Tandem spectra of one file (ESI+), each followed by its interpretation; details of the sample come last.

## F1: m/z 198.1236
60.0816 24 C3H10N+
68.0502 5 C4H6N+
72.0814 4 C4H10N+
95.0609 100 C5H7N2+
100.1126 37 C6H14N+ loss of C3H2N2O2
137.0462 3
152.0379 5
154.1341 41 C8H16N3+ loss of CO2
180.0649 2
198.1245 14 precursor
Annotation: Tentatively Hercynine, C[N+](C)(C)C(Cc1cnc[nH]1)C(=O)[O-] (C9H15N3O2, [M+H]+). Eluted at 0.5 min.
Ranked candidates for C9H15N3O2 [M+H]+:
- Hercynine, C[N+](C)(C)C(Cc1cnc[nH]1)C(=O)[O-] (0.69)
- not listed (0.31)

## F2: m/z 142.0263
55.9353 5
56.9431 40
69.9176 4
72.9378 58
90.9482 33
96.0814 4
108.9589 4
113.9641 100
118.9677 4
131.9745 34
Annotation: Reads as inorganic or metal-containing ion. Eluted at 0.5 min.

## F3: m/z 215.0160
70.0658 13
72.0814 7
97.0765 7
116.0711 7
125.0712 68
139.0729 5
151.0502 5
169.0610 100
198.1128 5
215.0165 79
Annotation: No confident formula. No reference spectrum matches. Eluted at 0.5 min.

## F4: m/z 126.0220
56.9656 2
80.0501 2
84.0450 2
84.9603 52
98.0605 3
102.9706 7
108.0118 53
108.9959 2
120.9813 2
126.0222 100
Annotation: C2H7NO3S, seen as [M+H]+; assigned to Taurine, NCCS(=O)(=O)O. Eluted at 0.5 min.

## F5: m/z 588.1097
97.0290 15 C5H5O2+
136.0620 100 C5H6N5+
232.0823 5
348.0699 8
428.0368 17
524.0590 2
542.0643 1
Annotation: [M+H]+ of C17H27N5O14P2; probably CCOC1OC(COP(=O)(O)OP(=O)(O)OCC2OC(n3cnc4c(N)ncnc43)C(O)C2O)C(O)C1O or a near isomer. Likely class: Purine nucleotides. Eluted at 0.5 min.
Ranked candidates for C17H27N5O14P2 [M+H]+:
- CCOC1OC(COP(=O)(O)OP(=O)(O)OCC2OC(n3cnc4c(N)ncnc43)C(O)C2O)C(O)C1O (0.70)
- not listed (0.30)

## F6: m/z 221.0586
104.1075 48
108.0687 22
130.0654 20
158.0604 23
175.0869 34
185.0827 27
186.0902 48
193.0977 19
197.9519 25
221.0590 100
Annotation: Tentative composition C10H10ClN4+. This scan alone may not settle the call. Eluted at 0.5 min.

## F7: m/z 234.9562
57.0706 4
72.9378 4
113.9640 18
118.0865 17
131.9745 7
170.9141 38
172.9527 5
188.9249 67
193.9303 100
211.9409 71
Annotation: Reads as inorganic or metal-containing ion. Eluted at 0.5 min.

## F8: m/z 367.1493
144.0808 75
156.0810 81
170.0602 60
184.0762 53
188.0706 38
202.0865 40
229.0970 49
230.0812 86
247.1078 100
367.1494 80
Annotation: The ion at 184.0762 would be the monomer if this is a proton-bound dimer. Candidate ion formulas, none certain: C17H23N2O7+ (91% of fragment height). If right, neutral C17H22N2O7, [M+H]+. Assuming C17H23N2O7+: fragment formulas: 247.1078 C13H15N2O3+, 230.0812 C13H12NO3+, 202.0865 C12H12NO2+, 188.0706 C11H10NO2+, 184.0762 C12H10NO+, 170.0602 C11H8NO+, 156.0810 C11H10N+, 144.0808 C10H10N+. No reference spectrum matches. Eluted at 0.6 min.

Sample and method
Organism: Mus musculus
MS platform: Q Exactive Plus
Study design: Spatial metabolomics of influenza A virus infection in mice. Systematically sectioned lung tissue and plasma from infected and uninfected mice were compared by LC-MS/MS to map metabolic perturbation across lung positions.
This injection: health: healthy; latitude and longitude as deposited: 35.19 N, 97.44 W; material: lung tissue; extract: methanol-water then dichloromethane-methanol; treatment: uninfected control; method: C8 reverse phase, positive polarity, ddMS2, Q Exactive Plus
Study: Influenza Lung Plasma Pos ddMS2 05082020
